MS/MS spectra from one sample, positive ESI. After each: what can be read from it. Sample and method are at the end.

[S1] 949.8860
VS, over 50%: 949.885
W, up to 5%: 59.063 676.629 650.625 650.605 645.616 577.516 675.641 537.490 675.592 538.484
The ion is C59H117N2O6+. This ion alone may not settle the call. tR 681 s.

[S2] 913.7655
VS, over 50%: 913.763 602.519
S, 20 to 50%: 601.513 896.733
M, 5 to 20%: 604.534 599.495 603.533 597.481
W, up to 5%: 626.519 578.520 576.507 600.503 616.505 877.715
Tentative composition C57H102NO7+. The selected precursor is its M+1 isotope peak. tR 594 s.

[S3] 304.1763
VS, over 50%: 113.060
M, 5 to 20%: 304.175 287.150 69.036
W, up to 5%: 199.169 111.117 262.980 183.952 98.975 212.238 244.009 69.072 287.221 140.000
Losses from the precursor: NH3 to 287.150. Likely C=C(C)C(=O)OCCOCCOCCOC(=O)C(=C)C (C14H22O6, [M+NH4]+). Class: Carboxylic acids and derivatives. tR 897 s.
Candidates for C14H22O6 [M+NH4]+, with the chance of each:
- 79% C=C(C)C(=O)OCCOCCOCCOC(=O)C(=C)C
- 21% something else

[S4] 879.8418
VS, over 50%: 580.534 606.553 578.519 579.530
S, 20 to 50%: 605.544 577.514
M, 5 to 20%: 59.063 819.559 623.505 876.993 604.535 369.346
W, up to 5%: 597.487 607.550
Tentative composition C55H111N2O5+. This ion alone may not settle the call. tR 675 s.

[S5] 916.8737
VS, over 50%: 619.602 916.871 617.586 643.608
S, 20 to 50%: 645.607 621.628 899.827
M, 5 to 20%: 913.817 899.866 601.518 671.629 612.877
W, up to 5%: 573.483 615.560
Tentative composition C59H114NO5+. Class: Glycerolipids. tR 681 s.

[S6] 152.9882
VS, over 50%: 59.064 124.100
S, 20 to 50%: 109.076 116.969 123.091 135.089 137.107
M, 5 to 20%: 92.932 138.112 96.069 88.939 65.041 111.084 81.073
Losses from the precursor: 2 H2O to 116.969. tR 950 s.

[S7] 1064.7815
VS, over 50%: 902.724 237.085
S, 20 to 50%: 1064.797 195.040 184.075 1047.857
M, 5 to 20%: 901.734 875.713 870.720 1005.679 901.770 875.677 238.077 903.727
Tentative composition C66H107NNaO8+. This ion alone may not settle the call. tR 605 s.

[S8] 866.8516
VS, over 50%: 593.585 866.841
S, 20 to 50%: 565.552
M, 5 to 20%: 579.529 808.580 849.821 781.560 537.516
W, up to 5%: 781.530 607.563 649.650 621.626 621.603 551.495
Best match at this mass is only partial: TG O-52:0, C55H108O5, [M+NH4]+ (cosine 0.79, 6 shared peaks). tR 692 s.

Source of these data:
Organism or sample type: Homo sapiens
Method: positive mode QTOF
Material: fasted plasma
Clinical group: healthy control
Dataset: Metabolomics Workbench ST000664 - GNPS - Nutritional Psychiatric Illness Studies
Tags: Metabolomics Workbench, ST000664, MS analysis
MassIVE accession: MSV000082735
